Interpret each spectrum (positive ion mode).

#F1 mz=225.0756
207.065:1.000 C11H11O4+ (H2O lost)
192.042:0.298 C10H8O4+•
180.042:0.291 C9H8O4+•
175.039:0.922 C10H7O3+ (CH6O2 lost)
147.044:0.600 C9H7O2+ (C2H6O3 lost)
119.049:0.672 C8H7O+
107.050:0.234 C7H7O+
95.050:0.232 C6H7O+
91.055:0.813 C7H7+
85.029:0.295 C4H5O2+
What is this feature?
Tentatively Sinapic acid, COc1cc(C=CC(=O)O)cc(OC)c1O (C11H12O5, [M+H]+). Likely class: Cinnamic acids and derivatives. (p = 0.54). Energy setting: 27.5.
Ranked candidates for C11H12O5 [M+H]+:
- Sinapic acid, COc1cc(C=CC(=O)O)cc(OC)c1O: 0.54
- not listed: 0.46

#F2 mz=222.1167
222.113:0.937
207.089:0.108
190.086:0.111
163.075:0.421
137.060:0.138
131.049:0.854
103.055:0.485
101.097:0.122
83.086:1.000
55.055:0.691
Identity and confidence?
Small ions: 101.097 C6H13O+. Energy setting: 27.5.

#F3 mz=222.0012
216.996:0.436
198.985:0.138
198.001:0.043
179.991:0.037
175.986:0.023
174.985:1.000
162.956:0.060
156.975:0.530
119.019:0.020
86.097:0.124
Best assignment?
Reads as inorganic or metal-containing ion. (p = 0.80). Energy setting: 27.5.

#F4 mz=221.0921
221.092:0.165 precursor
203.082:0.069 C11H11N2O2+ (H2O lost)
175.087:1.000 C10H11N2O+ (CH2O2 lost)
158.060:0.822 C10H8NO+ (CH5NO2 lost)
157.076:0.288 C10H9N2+ (CH2O2 + H2O lost)
155.046:0.049 C6H7N2O3+ (C5H6 lost)
153.111:0.061
132.044:0.451 C8H6NO+ (C3H7NO2 lost)
130.065:0.655 C9H8N+ (C2H5NO3 lost)
94.066:0.069 C6H8N+
What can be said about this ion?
Tentatively Oxindolylalanine, NC(CC1C(=O)Nc2ccccc21)C(=O)O (C11H12N2O3, [M+H]+). (p = 0.62). Energy setting: 27.5.
Ranked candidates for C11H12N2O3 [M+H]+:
- Oxindolylalanine, NC(CC1C(=O)Nc2ccccc21)C(=O)O: 0.62
- O=C(O)C1CC2c3ccccc3NOC2N1: 0.04
- 2-(3-amino-2-oxo-3,4-dihydro-1H-quinolin-4-yl)acetic acid, NC1C(=O)Nc2ccccc2C1CC(=O)O: 0.04
- O=C(O)C1CC2(O)c3ccccc3NC2N1: 0.03
- not listed: 0.27

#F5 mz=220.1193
220.119:0.281 precursor
205.159:0.336
204.147:0.124
202.109:0.131 C10H12N5+ (H2O lost)
177.127:0.055
148.062:0.125 C6H6N5+ from *CNc1nc[nH]c2ncnc1-2
145.102:0.058
136.062:1.000 C5H6N5+ protonated adenine
121.065:0.045
57.071:0.055 C4H9+
What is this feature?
Likely Zeatin, CC(=CCNc1nc[nH]c2ncnc1-2)CO (C10H13N5O, [M+H]+). Likely class: Imidazopyrimidines. (p = 0.85). Energy setting: 27.5.
Ranked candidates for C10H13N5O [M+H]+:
- Zeatin, CC(=CCNc1nc[nH]c2ncnc1-2)CO: 0.85
- not listed: 0.15

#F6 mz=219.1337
219.135:0.056 precursor
203.143:0.179
173.129:0.249 C8H17N2O2+ (CH2O2 lost)
133.101:0.034
132.102:0.449 C6H14NO2+ (C3H5NO2 lost)
121.101:0.034
87.056:0.032
86.097:0.748 C5H12N+
60.045:1.000 C2H6NO+
56.050:0.058 C3H6N+
What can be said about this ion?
[M+H]+ of C9H18N2O4; a weak lead is Serylleucine, CC(C)CC(NC(=O)C(N)CO)C(=O)O or something close to it. (p = 0.64). Energy setting: 27.5.
Ranked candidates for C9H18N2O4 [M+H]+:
- Serylleucine, CC(C)CC(NC(=O)C(N)CO)C(=O)O: 0.64
- Ser-Ile, CCC(C)C(NC(=O)C(N)CO)C(=O)O: 0.05
- not listed: 0.31

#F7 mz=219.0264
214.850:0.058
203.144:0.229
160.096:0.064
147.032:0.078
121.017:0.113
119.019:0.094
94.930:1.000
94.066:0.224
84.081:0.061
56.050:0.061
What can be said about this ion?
Not annotated. Energy setting: 27.5.

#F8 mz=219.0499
203.143:1.000
159.029:0.706 C6H7O5+ (C2H4O2 lost)
133.101:0.173
121.101:0.193
119.086:0.193
103.039:0.573 C4H7O3+
87.045:0.178 C4H7O2+
75.045:0.470 C3H7O2+
71.013:0.330 C3H3O2+
61.029:0.200 C2H5O2+
Which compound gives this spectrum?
Likely formula C8H10O7 ([M+H]+, ion C8H11O7+). (p = 0.90). Energy setting: 27.5.

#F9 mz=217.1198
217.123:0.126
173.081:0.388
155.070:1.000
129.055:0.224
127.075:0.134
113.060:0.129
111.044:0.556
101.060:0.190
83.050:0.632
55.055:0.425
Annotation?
Small ions: 173.081 C8H13O4+, 155.070 C8H11O3+, 129.055 C6H9O3+, 127.075 C7H11O2+, 113.060 C6H9O2+, 111.044 C6H7O2+, 101.060 C5H9O2+. Energy setting: 27.5.

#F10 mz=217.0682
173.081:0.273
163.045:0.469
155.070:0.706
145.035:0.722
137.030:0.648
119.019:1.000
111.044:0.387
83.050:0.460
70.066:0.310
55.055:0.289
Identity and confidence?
No annotation. Energy setting: 27.5.

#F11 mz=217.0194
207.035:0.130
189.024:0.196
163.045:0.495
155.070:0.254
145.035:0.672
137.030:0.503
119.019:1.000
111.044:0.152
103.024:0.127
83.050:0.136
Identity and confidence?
Losses from the precursor: CO to 189.024. Energy setting: 27.5.

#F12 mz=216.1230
216.123:1.000 precursor
170.118:0.156 C9H16NO2+ (CH2O2 lost)
155.070:0.289 C8H11O3+ (C2H7NO lost)
146.045:0.820 C5H8NO4+ (C5H10 lost)
128.034:0.288 C5H6NO3+ (C5H12O lost)
111.044:0.156 C6H7O2+
100.040:0.431 C4H6NO2+
83.050:0.154 C5H7O+
83.013:0.158 C4H3O2+
71.086:0.161 C5H11+
Which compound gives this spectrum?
Likely formula C10H17NO4 ([M+H]+, ion C10H18NO4+). (p = 0.82). Energy setting: 27.5.

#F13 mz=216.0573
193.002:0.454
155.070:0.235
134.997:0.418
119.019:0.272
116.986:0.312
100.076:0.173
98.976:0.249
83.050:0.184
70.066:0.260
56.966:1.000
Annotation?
Small ions: 155.070 C8H11O3+. Energy setting: 27.5.

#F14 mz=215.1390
215.139:0.347 precursor
198.112:0.742 C10H16NO3+ (NH3 lost)
170.118:0.449 C9H16NO2+ (CH3NO lost)
169.134:0.341 C9H17N2O+ (CH2O2 lost)
156.102:1.000 C8H14NO2+ (C2H5NO lost)
152.107:0.263 C9H14NO+ (CH5NO2 lost)
150.969:0.973
110.097:0.946 C7H12N+
83.086:0.387 C6H11+
55.055:0.475 C4H7+
Which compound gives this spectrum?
Likely formula C10H18N2O3 ([M+H]+, ion C10H19N2O3+). (p = 0.86). Energy setting: 27.5.

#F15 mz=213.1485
171.117:0.455
157.101:1.000
143.085:0.607 C11H11+ (CH10O3 lost)
95.086:0.462 C7H11+
93.070:0.555 C7H9+
81.071:0.375 C6H9+
79.055:0.423 C6H7+
69.071:0.482 C5H9+
67.055:0.494 C5H7+
56.966:0.625
Best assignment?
The ion is C12H21O3+. (p = 1.00). Energy setting: 27.5.

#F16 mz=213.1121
195.102:0.121 C11H15O3+ (H2O lost)
167.070:1.000 C9H11O3+ (C2H6O lost)
163.076:0.246 C10H11O2+ (CH6O2 lost)
135.081:0.163 C9H11O+ (C2H6O3 lost)
123.044:0.081 C7H7O2+ (C4H10O2 lost)
107.050:0.650 C7H7O+
105.070:0.065 C8H9+
103.055:0.090 C8H7+
91.055:0.066 C7H7+
79.055:0.117 C6H7+
What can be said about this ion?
Tentatively 4-(3-hydroxypropyl)-2,6-dimethoxyphenol, COc1cc(CCCO)cc(OC)c1O (C11H16O4, [M+H]+). Likely class: Phenols. (p = 0.65). Energy setting: 27.5.
Ranked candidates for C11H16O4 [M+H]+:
- 4-(3-hydroxypropyl)-2,6-dimethoxyphenol, COc1cc(CCCO)cc(OC)c1O: 0.65
- not listed: 0.35

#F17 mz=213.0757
167.071:0.340 C9H11O3+ (CH2O2 lost)
163.039:0.528 C9H7O3+ (CH6O2 lost)
155.070:0.415 C8H11O3+ from *c1cc(OC)c(O)c(OC)c1
140.047:1.000 C7H8O3+•
135.044:0.201 C8H7O2+ methylenedioxybenzyl or methoxybenzoyl
125.024:0.089 C6H5O3+ (C4H8O2 lost)
123.044:0.132 C7H7O2+ (C3H6O3 lost)
107.050:0.690 C7H7O+
95.050:0.123 C6H7O+
79.055:0.121 C6H7+
Best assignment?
Likely Danielone, COc1cc(C(=O)CO)cc(OC)c1O (C10H12O5, [M+H]+). Likely class: Organooxygen compounds. (p = 0.73). Energy setting: 27.5.
Ranked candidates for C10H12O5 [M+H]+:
- Danielone, COc1cc(C(=O)CO)cc(OC)c1O: 0.73
- not listed: 0.27

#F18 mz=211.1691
135.117:0.594 C10H15+ (C3H8O2 lost)
133.101:0.190 C10H13+ (C3H10O2 lost)
123.081:0.213 C8H11O+ (C5H12O lost)
119.086:0.235
109.102:1.000 C8H13+
109.065:0.204 C7H9O+
107.086:0.286 C8H11+
95.086:0.422 C7H11+
81.071:0.349 C6H9+
67.055:0.398 C5H7+
Identity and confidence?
Likely formula C13H22O2 ([M+H]+, ion C13H23O2+). (p = 0.82). Energy setting: 27.5.

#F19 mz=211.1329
193.086:0.234
155.034:1.000
151.039:0.385
139.039:0.252 C7H7O3+ (C5H12 lost)
123.044:0.395 C7H7O2+ (C5H12O lost)
91.055:0.222 C7H7+
83.050:0.232 C5H7O+
81.071:0.376 C6H9+
81.034:0.398 C5H5O+
67.055:0.302 C5H7+
Which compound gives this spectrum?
The ion is C12H19O3+. (p = 1.00). Energy setting: 27.5.
Ranked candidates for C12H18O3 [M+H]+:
- 2-furan-octanoic acid, O=C(O)CCCCCCCc1ccco1: 0.12
- not listed: 0.88

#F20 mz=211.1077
211.108:0.917 precursor
194.081:1.000 C10H12NO3+ (NH3 lost)
193.097:0.648 C10H13N2O2+ (H2O lost)
166.086:0.482 C9H12NO2+ (CH3NO lost)
152.071:0.799 C8H10NO2+ (C2H5NO lost)
149.060:0.856 C9H9O2+ (CH6N2O lost)
148.076:0.546 C9H10NO+ (CH5NO2 lost)
121.065:0.488 C8H9O+ (C2H6N2O2 lost)
84.081:0.643 C5H10N+
56.966:0.898
Which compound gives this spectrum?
Likely formula C10H14N2O3 ([M+H]+, ion C10H15N2O3+). (p = 0.84). Energy setting: 27.5.

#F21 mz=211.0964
211.097:0.059 precursor
193.050:0.053
135.117:0.053
109.102:0.080 C8H13+
107.086:0.058 C8H11+
95.086:0.056 C7H11+
95.050:0.053 C6H7O+
81.071:0.065 C6H9+
67.055:0.056 C5H7+
57.034:1.000 C3H5O+
Which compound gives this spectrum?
Likely formula C11H14O4 ([M+H]+, ion C11H15O4+). (p = 0.87). Energy setting: 27.5.

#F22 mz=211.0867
211.087:1.000 precursor
205.988:0.044
193.076:0.280 C13H9N2+ (H2O lost)
185.071:0.046 C11H9N2O+ (C2H2 lost)
169.076:0.264 C11H9N2+ (C2H2O lost)
163.977:0.029
109.101:0.029
81.071:0.033
67.055:0.027 C5H7+
56.966:0.040
What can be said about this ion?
Likely 1-acetyl beta carboline, CC(=O)c1nccc2c1[nH]c1ccccc12 or a close isomer (C13H10N2O, [M+H]+). (p = 0.76). Energy setting: 27.5.
Ranked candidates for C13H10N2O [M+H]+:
- 1-acetyl beta carboline, CC(=O)c1nccc2c1[nH]c1ccccc12: 0.44
- 1-(9H-pyrido[3,4-b]indol-4-yl)ethanone, CC(=O)c1cncc2[nH]c3ccccc3c12: 0.06
- 1-(3H-benzo[e]benzimidazol-2-yl)ethanone, CC(=O)c1nc2c(ccc3ccccc32)[nH]1: 0.04
- not listed: 0.46

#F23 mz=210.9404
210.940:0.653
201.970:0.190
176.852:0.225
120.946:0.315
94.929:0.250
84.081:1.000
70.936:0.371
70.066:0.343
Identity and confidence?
Reads as inorganic or metal-containing ion. (p = 0.65). Energy setting: 27.5.

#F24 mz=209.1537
153.091:0.400 C9H13O2+ (C4H8 lost)
149.060:0.699
131.086:0.382 C10H11+ (C3H10O2 lost)
121.065:0.525 C8H9O+ (C5H12O lost)
109.065:1.000 C7H9O+
107.086:0.408 C8H11+
95.050:0.931 C6H7O+
93.070:0.408 C7H9+
91.055:0.474 C7H7+
83.050:0.508 C5H7O+
Which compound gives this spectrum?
Likely formula C13H20O2 ([M+H]+, ion C13H21O2+). (p = 0.74). Energy setting: 27.5.

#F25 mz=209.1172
209.117:0.457 precursor
167.070:0.437 C9H11O3+ (C3H6 lost)
149.096:0.855 C10H13O+ (C2H4O2 lost)
149.060:0.417 C9H9O2+ (C3H8O lost)
131.086:1.000 C10H11+ (C2H6O3 lost)
121.101:0.401 C9H13+ (C3H4O3 lost)
121.065:0.447 C8H9O+ (C4H8O2 lost)
107.086:0.666 C8H11+
93.070:0.550 C7H9+
79.055:0.546 C6H7+
Which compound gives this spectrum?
The ion is C12H17O3+. (p = 1.00). Energy setting: 27.5.

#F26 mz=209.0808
191.143:0.450
177.055:0.473 C10H9O3+ (CH4O lost)
151.112:1.000
149.060:0.936 C9H9O2+ (C2H4O2 lost)
121.065:0.885 C8H9O+ (C3H4O3 lost)
107.086:0.401 C8H11+
106.042:0.745 C7H6O+•
103.055:0.299 C8H7+
93.034:0.325 C6H5O+
91.055:0.627 C7H7+
Best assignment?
The ion is C11H13O4+. (p = 1.00). Energy setting: 27.5.

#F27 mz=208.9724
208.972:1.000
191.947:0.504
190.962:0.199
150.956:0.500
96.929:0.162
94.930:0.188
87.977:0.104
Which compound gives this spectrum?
Reads as inorganic or metal-containing ion. (p = 0.80). Energy setting: 27.5.

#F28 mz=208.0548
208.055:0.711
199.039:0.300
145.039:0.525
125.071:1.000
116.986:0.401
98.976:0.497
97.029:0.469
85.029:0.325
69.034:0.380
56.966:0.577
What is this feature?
No confident match or formula. Energy setting: 27.5.

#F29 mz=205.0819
149.023:0.112
137.030:0.081
119.019:0.183
102.055:0.332 C4H8NO2+
85.029:0.068 C4H5O2+
82.066:0.079 C5H8N+
74.061:0.300 C3H8NO+
74.024:0.155 C2H4NO2+
61.029:0.062 C2H5O2+
56.050:1.000 C3H6N+
Best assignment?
Best ion formula, uncertain: C7H13N2O5+. This spectrum alone may not be enough to confirm it. (p = 0.58). Energy setting: 27.5.
Ranked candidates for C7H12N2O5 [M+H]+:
- Glutamylglycine, NC(CCC(=O)NCC(=O)O)C(=O)O: 0.42
- not listed: 0.58

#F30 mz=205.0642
205.064:0.113 precursor
188.038:0.077 C7H10NO3S+ (NH3 lost)
149.023:0.269
116.017:0.166 C4H6NOS+ (C3H7NO2 lost)
102.055:0.545 C4H8NO2+
102.038:1.000 C4H8NS+
85.011:0.861 C4H5S+
76.022:0.049 C2H6NS+
58.996:0.157 C2H3S+
56.050:0.202 C3H6N+
Which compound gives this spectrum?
Likely formula C7H12N2O3S ([M+H]+, ion C7H13N2O3S+). Likely class: Carboxylic acids and derivatives. (p = 0.77). Energy setting: 27.5.
Ranked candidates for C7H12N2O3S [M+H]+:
- 2-[(2-methyl-1,3-thiazolidine-4-carbonyl)amino]acetic acid, CC1NC(C(=O)NCC(=O)O)CS1: 0.24
- C=CSCC(N)C(=O)NCC(=O)O (in silico): 0.04
- not listed: 0.72

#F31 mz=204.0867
204.087:0.174 precursor
168.138:0.650
138.128:0.354
136.112:1.000
113.096:0.187 C7H13O+ (CHNO4 lost)
97.029:0.181 C5H5O2+
94.066:0.205 C6H8N+
82.066:0.405 C5H8N+
72.082:0.172 C4H10N+
71.050:0.270 C4H7O+
Best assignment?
Best ion formula, uncertain: C8H14NO5+. (p = 0.86). Energy setting: 27.5.

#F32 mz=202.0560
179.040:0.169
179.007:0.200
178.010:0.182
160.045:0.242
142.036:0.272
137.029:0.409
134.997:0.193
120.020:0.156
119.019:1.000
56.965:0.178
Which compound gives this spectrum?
Losses from the precursor: C2H2O to 160.045, C2H4O2 to 142.036. Energy setting: 27.5.

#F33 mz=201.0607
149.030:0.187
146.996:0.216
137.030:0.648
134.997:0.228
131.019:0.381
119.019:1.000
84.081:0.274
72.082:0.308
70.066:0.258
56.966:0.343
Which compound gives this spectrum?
No confident match or formula. Energy setting: 27.5.

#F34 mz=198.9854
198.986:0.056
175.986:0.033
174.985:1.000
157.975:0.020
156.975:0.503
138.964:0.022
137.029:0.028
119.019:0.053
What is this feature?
Reads as inorganic or metal-containing ion. (p = 0.80). Energy setting: 27.5.

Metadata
Source given for the study: Indigofera bungeana
MS platform: Q Exactive
Data set: Reference metabolome of Indigofera bungeana, several tissues, redundant spectra removed
